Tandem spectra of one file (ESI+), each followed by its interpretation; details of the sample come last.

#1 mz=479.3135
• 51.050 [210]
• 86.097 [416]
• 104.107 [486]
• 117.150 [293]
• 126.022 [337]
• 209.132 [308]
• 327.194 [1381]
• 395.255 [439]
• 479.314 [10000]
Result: Small ions: 104.107 C5H14NO+, 86.097 C5H12N+. Often a marker: 104.107 (choline), 86.097 (leucine or isoleucine immonium); isomers are possible. RT = 439 s

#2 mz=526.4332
• 57.070 [289]
• 71.086 [303]
• 86.097 [485]
• 87.044 [262]
• 88.039 [946]
• 89.060 [10000]
• 104.107 [2498]
• 105.110 [632]
• 106.050 [577]
• 107.071 [248]
• 125.000 [241]
• 133.086 [6616]
• 155.011 [539]
• 177.112 [1465]
• 184.074 [2639] <C9H12O4+•>
• 185.077 [667]
• 221.139 [220]
• 239.149 [237]
• 283.174 [305]
• 327.201 [2440] <C14H31O8+>
• 341.305 [1387]
• 342.309 [236]
Result: Tentative composition C27H60NO8+. (p = 0.80). RT = 440 s

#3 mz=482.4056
• 89.060 [10000]
• 104.107 [338]
• 107.070 [311]
• 133.086 [6133]
• 177.112 [1879]
• 195.123 [397]
• 239.150 [304]
• 283.175 [4788] <C12H27O7+>
• 341.306 [474]
Result: Ion C25H56NO7+, likely [M+NH4]+ of C25H52O7; structure open. Class: Organooxygen compounds. (p = 0.89). RT = 442 s.
Ranked candidates for C25H52O7 [M+NH4]+: CCCCCCCCCCCCCOCCOCCOCCOCCOCCOCCO: 27%; CCCCCCCCCCCC(C)OCCOCCOCCOCCOCCOCCO (in silico): 8%; none of these: 65%

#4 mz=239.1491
• 89.060 [10000] <C4H9O2+ (*CCOCCO)>
• 133.086 [3210] <C6H13O3+ (*CCOCCOCCO)>
• 177.112 [270]
• 192.911 [1211]
• 210.922 [949]
• 239.148 [651] <C10H23O6+ precursor>
Result: Likely pentaethylene glycol, OCCOCCOCCOCCOCCO (C10H22O6, [M+H]+). Class: Organooxygen compounds. (p = 0.87). RT = 443 s.
Ranked candidates for C10H22O6 [M+H]+: pentaethylene glycol, OCCOCCOCCOCCOCCO: 87%; none of these: 13%

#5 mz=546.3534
• 86.097 [1620] <C5H12N+>
• 104.107 [10000] <C5H14NO+>
• 146.982 [576] <C2H5NaO4P+>
• 184.074 [515]
• 211.025 [315]
• 302.318 [360]
• 487.281 [2793] <C23H45NaO7P+ (loss of C3H9N)>
• 546.354 [585] <C26H54NNaO7P+ precursor>
Result: A weak lead: LPC 18:0, C26H54NO7P, [M+Na]+. (p = 0.62). RT = 443 s

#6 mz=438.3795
• 89.060 [10000]
• 123.044 [283]
• 133.086 [7090]
• 151.097 [783] <C6H15O4+>
• 177.112 [912]
• 195.123 [670] <C8H19O5+>
• 239.149 [6646] <C10H23O6+>
• 266.285 [299]
Result: Ion C23H52NO6+, likely [M+NH4]+ of C23H48O6; structure open. Class: Organooxygen compounds. (p = 0.89). RT = 444 s.
Ranked candidates for C23H48O6 [M+NH4]+: 2-[2-[2-[2-(2-tridecoxyethoxy)ethoxy]ethoxy]ethoxy]ethanol, CCCCCCCCCCCCCOCCOCCOCCOCCOCCO: 20%; CCCCCCCCCCCC(C)OCCOCCOCCOCCOCCO (in silico): 11%; none of these: 69%

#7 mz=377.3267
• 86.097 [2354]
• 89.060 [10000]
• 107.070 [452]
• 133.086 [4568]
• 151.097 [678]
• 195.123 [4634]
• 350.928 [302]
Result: Small ions: 151.097 C6H15O4+, 133.086 C6H13O3+, 89.060 C4H9O2+, 86.097 C5H12N+. Often a marker: 133.086 (polyethylene glycol unit), 89.060 (polyethylene glycol unit), 86.097 (leucine or isoleucine immonium); isomers are possible. RT = 444 s

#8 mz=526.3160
• 57.070 [2147] <C4H9+>
• 60.045 [1648] <C2H6NO+>
• 71.086 [2284] <C5H11+>
• 85.101 [1606] <C6H13+>
• 86.097 [2371] <C5H12N+>
• 88.039 [7715] <C3H6NO2+>
• 89.060 [7397] <C4H9O2+>
• 95.086 [1558] <C7H11+>
• 98.984 [1979] <H4O4P+>
• 104.107 [8818] <C5H14NO+>
• 105.111 [2712]
• 106.050 [4456] <C3H8NO3+>
• 133.086 [4343] <C6H13O3+>
• 155.011 [4910] <C3H8O5P+>
• 177.113 [754] <C8H17O4+>
• 184.073 [8994] <C5H15NO4P+>
• 185.078 [2382]
• 327.202 [2003]
• 341.305 [10000] <C21H41O3+>
• 342.310 [1732]
• 354.301 [1412] <C21H40NO3+>
• 421.269 [667]
Result: A weak lead: LPS 18:0, C24H48NO9P, [M+H]+. (p = 0.91). RT = 444 s

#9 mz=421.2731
• 57.070 [236]
• 81.070 [360]
• 85.102 [280]
• 89.060 [1414]
• 95.086 [402] <C7H11+>
• 98.984 [3506] <H4O4P+>
• 109.101 [226]
• 113.000 [214]
• 133.086 [833]
• 155.011 [6948] <C3H8O5P+>
• 165.091 [886] <C10H13O2+>
• 169.026 [306]
• 183.042 [10000] <C5H12O5P+>
Result: Tentative composition C21H42O6P+. A better scan would help confirm this. (p = 0.55). RT = 445 s.
Ranked candidates for C21H41O6P [M+H]+: CPA(18:0/0:0), CCCCCCCCCCCCCCCCCC(=O)OCC1COP(=O)(O)O1: 18%; none of these: 82%

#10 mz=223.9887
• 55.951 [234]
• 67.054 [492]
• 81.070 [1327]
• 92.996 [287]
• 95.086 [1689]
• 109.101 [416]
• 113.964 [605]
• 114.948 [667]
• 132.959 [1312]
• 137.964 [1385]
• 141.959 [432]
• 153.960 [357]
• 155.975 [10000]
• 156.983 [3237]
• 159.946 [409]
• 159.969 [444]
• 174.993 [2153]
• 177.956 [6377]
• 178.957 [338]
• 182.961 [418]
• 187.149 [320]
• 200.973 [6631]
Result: Reads as inorganic or metal-containing ion. (p = 0.80). RT = 446 s

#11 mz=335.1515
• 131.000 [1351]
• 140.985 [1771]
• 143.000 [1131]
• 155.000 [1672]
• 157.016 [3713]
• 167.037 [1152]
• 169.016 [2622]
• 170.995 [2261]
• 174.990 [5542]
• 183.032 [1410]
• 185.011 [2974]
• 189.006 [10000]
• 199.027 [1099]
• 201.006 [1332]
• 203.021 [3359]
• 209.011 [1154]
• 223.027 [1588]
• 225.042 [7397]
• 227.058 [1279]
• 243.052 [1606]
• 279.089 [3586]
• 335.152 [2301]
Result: Likely nickel adduct ion: NiC16H27N3O+. (p = 0.84). RT = 447 s

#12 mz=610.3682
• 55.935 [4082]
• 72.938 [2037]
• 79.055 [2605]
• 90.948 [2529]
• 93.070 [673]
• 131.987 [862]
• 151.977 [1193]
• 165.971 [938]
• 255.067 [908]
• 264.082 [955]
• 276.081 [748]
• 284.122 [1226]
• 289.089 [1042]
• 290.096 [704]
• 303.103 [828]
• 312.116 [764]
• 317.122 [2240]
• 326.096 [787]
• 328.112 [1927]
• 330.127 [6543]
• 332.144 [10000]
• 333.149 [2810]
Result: Small ions: 93.070 C7H9+, 79.055 C6H7+. RT = 447 s

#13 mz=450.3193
• 151.076 [400] <C9H11O2+>
• 153.055 [1776] <C8H9O3+>
• 358.308 [482] <C22H41NNaO+ (loss of C2H4O4)>
• 360.324 [3906] <C22H43NNaO+ (loss of C2H2O4)>
• 404.323 [487]
• 450.319 [10000] <C24H45NNaO5+ precursor>
Result: Tentative composition C24H45NNaO5+. A better scan would help confirm this. (p = 0.72). RT = 448 s

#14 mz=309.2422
• 67.055 [3652] <C5H7+>
• 69.070 [3132] <C5H9+>
• 71.086 [2474] <C5H11+>
• 79.054 [2961] <C6H7+>
• 81.034 [3120] <C5H5O+>
• 81.070 [5127] <C6H9+>
• 83.050 [2131] <C5H7O+>
• 93.070 [4832] <C7H9+>
• 95.049 [2776] <C6H7O+>
• 95.086 [2764] <C7H11+>
• 99.081 [2052] <C6H11O+>
• 105.070 [2494] <C8H9+>
• 107.086 [3330] <C8H11+>
• 109.101 [2200] <C8H13+>
• 125.096 [2003] <C8H13O+>
• 133.101 [2135] <C10H13+>
• 135.117 [1909] <C10H15+>
• 147.117 [2024] <C11H15+>
• 151.112 [8696] <C10H15O+>
• 161.132 [2300] <C12H17+>
• 179.143 [2605] <C12H19O+>
• 277.216 [10000] <C18H29O2+ (loss of CH4O)>
Result: Probably FA 18:3;O methyl ester, C19H32O3, as [M+H]+. (p = 0.74). RT = 450 s

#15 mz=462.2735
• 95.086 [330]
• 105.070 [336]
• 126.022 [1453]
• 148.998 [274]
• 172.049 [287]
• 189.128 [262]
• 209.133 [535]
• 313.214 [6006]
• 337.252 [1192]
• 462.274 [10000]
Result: Small ions: 105.070 C8H9+, 95.086 C7H11+. RT = 451 s

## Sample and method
Organism or sample type: Mus musculus
Mass spectrometer: Q Exactive
Study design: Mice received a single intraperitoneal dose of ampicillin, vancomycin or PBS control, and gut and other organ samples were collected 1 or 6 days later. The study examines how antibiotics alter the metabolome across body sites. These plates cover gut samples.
Extract: methanol-water (1:1)
Method: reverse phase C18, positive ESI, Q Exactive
Dataset: ABX 3D Mouse Plates 1-16
Repository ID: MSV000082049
